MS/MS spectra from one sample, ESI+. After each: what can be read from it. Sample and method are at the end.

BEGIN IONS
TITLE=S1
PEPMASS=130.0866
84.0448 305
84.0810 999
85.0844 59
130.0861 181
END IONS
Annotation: Tentatively Pipecolic acid, O=C(O)C1CCCCN1 (C6H11NO2, [M+H]+). Likely class: Carboxylic acids and derivatives. (p = 0.70). Retention time: 8.0 min. CE 20.
Structure candidates for C6H11NO2 [M+H]+, most likely first: Pipecolic acid, O=C(O)C1CCCCN1: 70%; not listed: 30%
Peaks: 130.0861 precursor; 84.0810 C5H10N+ loss of CH2O2; 84.0448 C4H6NO+ loss of C2H6O

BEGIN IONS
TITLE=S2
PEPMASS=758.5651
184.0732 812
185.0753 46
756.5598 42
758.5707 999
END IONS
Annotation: Probably PC 34:2, C42H80NO8P, as [M+H]+. This scan alone may not settle the call. (p = 0.89). Retention time: 8.1 min. CE 20.
Peaks: 758.5707 precursor; 184.0732 C5H15NO4P+

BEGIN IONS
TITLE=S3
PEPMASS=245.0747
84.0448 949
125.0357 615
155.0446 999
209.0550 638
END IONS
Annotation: [M+H]+ of C9H12N2O6, probably Pseudouridine, O=c1[nH]cc(C2OC(CO)C(O)C2O)c(=O)[nH]1. (p = 0.84). Retention time: 8.2 min. CE 20.
Structure candidates for C9H12N2O6 [M+H]+, most likely first: Pseudouridine, O=c1[nH]cc(C2OC(CO)C(O)C2O)c(=O)[nH]1: 84%; 5-(3,4,5-trihydroxyoxan-2-yl)-1H-pyrimidine-2,4-dione, O=c1[nH]cc(C2OCC(O)C(O)C2O)c(=O)[nH]1: 4%; not listed: 12%
Peaks: 209.0550 C9H9N2O4+ loss of 2 H2O; 155.0446 C6H7N2O3+ loss of C3H6O3; 125.0357 C5H5N2O2+; 84.0448 C4H6NO+

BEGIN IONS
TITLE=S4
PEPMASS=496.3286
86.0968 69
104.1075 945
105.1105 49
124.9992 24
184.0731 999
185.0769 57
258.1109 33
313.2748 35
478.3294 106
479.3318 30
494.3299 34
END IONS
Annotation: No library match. Formula: undetermined. Fragments with one fitting formula: 104.1075 C5H14NO+, 86.0968 C5H12N+. Commonly read as 104.1075 (choline), though other structures fit. Retention time: 8.5 min. CE 20.

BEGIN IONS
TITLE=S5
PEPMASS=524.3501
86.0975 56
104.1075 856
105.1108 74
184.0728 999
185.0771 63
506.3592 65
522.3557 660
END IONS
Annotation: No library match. Formula: undetermined. Fragments with one fitting formula: 104.1075 C5H14NO+, 86.0975 C5H12N+. Commonly read as 104.1075 (choline), though other structures fit. Retention time: 8.5 min. CE 20.

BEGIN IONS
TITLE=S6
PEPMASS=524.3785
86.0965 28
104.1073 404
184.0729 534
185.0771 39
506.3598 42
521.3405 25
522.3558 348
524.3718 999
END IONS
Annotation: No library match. Formula: undetermined. Fragments with one fitting formula: 104.1073 C5H14NO+, 86.0965 C5H12N+. Commonly read as 104.1073 (choline), though other structures fit. Retention time: 8.5 min. CE 20.

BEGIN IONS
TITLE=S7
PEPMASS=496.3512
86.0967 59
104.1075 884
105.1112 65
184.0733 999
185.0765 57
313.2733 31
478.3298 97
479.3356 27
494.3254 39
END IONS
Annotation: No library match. Formula: undetermined. Fragments with one fitting formula: 104.1075 C5H14NO+, 86.0967 C5H12N+. Commonly read as 104.1075 (choline), though other structures fit. Retention time: 8.6 min. CE 20.

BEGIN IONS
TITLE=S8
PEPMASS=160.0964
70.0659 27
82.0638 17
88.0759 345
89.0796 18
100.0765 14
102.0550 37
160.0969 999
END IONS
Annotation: Likely formula C7H13NO3 ([M+H]+, ion C7H14NO3+). (p = 0.83). Retention time: 8.6 min. CE 20.
Peaks: 160.0969 precursor; 102.0550 C4H8NO2+ loss of C3H6O; 100.0765 C5H10NO+ loss of C2H4O2; 88.0759 C4H10NO+ loss of C3H4O2; 70.0659 C4H8N+ loss of C3H6O3

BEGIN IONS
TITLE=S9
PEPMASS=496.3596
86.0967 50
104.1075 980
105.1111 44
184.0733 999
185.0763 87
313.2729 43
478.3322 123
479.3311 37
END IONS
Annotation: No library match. Formula: undetermined. Fragments with one fitting formula: 104.1075 C5H14NO+, 86.0967 C5H12N+. Commonly read as 104.1075 (choline), though other structures fit. Retention time: 8.6 min. CE 20.

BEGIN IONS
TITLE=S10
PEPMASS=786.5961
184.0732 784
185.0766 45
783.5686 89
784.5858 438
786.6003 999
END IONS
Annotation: The ion is C44H85NO8P+. Likely class: Glycerophospholipids. This scan alone may not settle the call. (p = 0.90). Retention time: 8.9 min. CE 20.
Peaks: 786.6003 precursor; 184.0732 C5H15NO4P+

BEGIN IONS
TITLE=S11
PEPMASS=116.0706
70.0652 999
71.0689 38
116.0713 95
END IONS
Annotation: Likely formula C5H9NO2 ([M+H]+, ion C5H10NO2+). Likely class: Carboxylic acids and derivatives. (p = 0.72). Retention time: 8.9 min. CE 20.
Structure candidates for C5H9NO2 [M+H]+, most likely first: Proline, O=C(O)C1CCCN1: 16%; 2-amino-3-methylbut-3-enoic acid, C=C(C)C(N)C(=O)O: 5%; Allylglycine, C=CCC(N)C(=O)O: 4%; not listed: 75%
Peaks: 116.0713 precursor; 70.0652 C4H8N+ loss of CH2O2

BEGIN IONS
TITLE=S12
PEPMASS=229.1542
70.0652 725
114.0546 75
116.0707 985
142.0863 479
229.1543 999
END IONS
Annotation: Likely formula C11H20N2O3 ([M+H]+, ion C11H21N2O3+). Likely class: Carboxylic acids and derivatives. (p = 0.79). Retention time: 8.9 min. CE 20.
Peaks: 229.1543 precursor; 142.0863 C7H12NO2+ loss of C4H9NO; 116.0707 C5H10NO2+; 114.0546 C5H8NO2+; 70.0652 C4H8N+

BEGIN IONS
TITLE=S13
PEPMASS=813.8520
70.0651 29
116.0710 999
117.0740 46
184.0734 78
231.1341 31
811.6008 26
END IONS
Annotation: Reads as multiply charged ion. Another ion of the same compound would help confirm this. (p = 0.90) The spectrum may be mixed. Retention time: 9.0 min. CE 20.

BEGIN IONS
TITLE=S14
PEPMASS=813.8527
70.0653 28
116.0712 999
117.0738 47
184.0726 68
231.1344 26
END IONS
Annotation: Reads as multiply charged ion. Another ion of the same compound would help confirm this. (p = 0.90). Retention time: 9.1 min. CE 20.

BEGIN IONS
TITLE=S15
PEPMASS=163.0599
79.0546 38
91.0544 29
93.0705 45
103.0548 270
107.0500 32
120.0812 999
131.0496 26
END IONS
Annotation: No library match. Formula: undetermined. Fragments with one fitting formula: 103.0548 C8H7+. Retention time: 9.2 min. CE 20.

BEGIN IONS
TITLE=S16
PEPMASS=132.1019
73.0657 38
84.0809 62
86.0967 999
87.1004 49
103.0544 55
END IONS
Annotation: [M+H]+ of C6H13NO2; a weak lead is Leucine, CC(C)CC(N)C(=O)O or something close to it. Likely class: Carboxylic acids and derivatives. (p = 0.58). Retention time: 9.2 min. CE 20.
Structure candidates for C6H13NO2 [M+H]+, most likely first: Leucine, CC(C)CC(N)C(=O)O: 58%; not listed: 42%
Peaks: 86.0967 C5H12N+ loss of CH2O2; 84.0809 C5H10N+ loss of CH4O2

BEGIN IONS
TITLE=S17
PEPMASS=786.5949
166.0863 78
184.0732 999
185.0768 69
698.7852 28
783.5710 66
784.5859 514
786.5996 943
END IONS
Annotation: Ion formula probably C44H85NO8P+. This scan alone may not settle the call. (p = 0.80). Retention time: 9.2 min. CE 20.
Peaks: 786.5996 precursor; 184.0732 C5H15NO4P+; 166.0863 C9H12NO2+

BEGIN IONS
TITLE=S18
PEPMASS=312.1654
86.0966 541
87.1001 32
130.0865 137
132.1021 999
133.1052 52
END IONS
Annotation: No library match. Tentative formulas, best first: C12H26NO8+ (score 0.80, explains 84%). Losses from the precursor: C6H12O6 to 132.1021. Fragments with one fitting formula: 86.0966 C5H12N+. Commonly read as 86.0966 (leucine or isoleucine immonium), though other structures fit. Retention time: 9.3 min. CE 20.

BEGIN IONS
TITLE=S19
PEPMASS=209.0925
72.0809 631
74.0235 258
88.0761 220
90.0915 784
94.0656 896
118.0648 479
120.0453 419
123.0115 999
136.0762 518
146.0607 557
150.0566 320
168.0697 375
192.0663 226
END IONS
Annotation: The ion is C10H13N2O3+. Likely class: Organooxygen compounds. (p = 1.00). Retention time: 9.3 min. CE 20.
Peaks: 192.0663 C10H10NO3+ loss of NH3; 146.0607 C9H8NO+ loss of CH5NO2; 136.0762 C8H10NO+ loss of C2H3NO2; 120.0453 C7H6NO+ loss of C3H7NO2; 118.0648 C8H8N+ loss of C2H5NO3; 94.0656 C6H8N+; 88.0761 C4H10NO+; 74.0235 C2H4NO2+; 72.0809 C4H10N+

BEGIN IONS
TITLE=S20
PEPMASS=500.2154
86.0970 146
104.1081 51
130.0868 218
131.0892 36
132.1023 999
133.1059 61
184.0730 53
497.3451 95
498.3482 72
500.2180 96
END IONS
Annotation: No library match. Tentative formulas, best first: C20H38NO11S+ (score 0.09, explains 83%). Fragments with one fitting formula: 104.1081 C5H14NO+, 86.0970 C5H12N+. Retention time: 9.4 min. CE 20.

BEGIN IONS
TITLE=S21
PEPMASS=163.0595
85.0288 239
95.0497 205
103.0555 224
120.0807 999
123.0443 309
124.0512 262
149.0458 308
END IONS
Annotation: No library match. Formula: undetermined. Fragments with one fitting formula: 103.0555 C8H7+, 85.0288 C4H5O2+. Retention time: 9.5 min. CE 20.

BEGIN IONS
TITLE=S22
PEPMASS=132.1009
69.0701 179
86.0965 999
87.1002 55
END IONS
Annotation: Likely Isoleucine, CCC(C)C(N)C(=O)O or a close isomer (C6H13NO2, [M+H]+). Likely class: Carboxylic acids and derivatives. (p = 0.73). Retention time: 9.5 min. CE 20.
Structure candidates for C6H13NO2 [M+H]+, most likely first: Isoleucine, CCC(C)C(N)C(=O)O: 73%; not listed: 27%
Peaks: 86.0965 C5H12N+ loss of CH2O2; 69.0701 C5H9+ loss of CH5NO2

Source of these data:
Species: Homo sapiens
MS platform: Bruker Impact II QqTOF
Study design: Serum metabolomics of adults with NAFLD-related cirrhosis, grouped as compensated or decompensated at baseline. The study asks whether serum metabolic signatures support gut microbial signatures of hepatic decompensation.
Material: serum
Clinical group: decompensated NAFLD-related cirrhosis
Method: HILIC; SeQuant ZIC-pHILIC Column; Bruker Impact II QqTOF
Run details: chromatography: HILIC; SeQuant ZIC-pHILIC Column
Title: Cirrhosis-related metabolomics study
Repository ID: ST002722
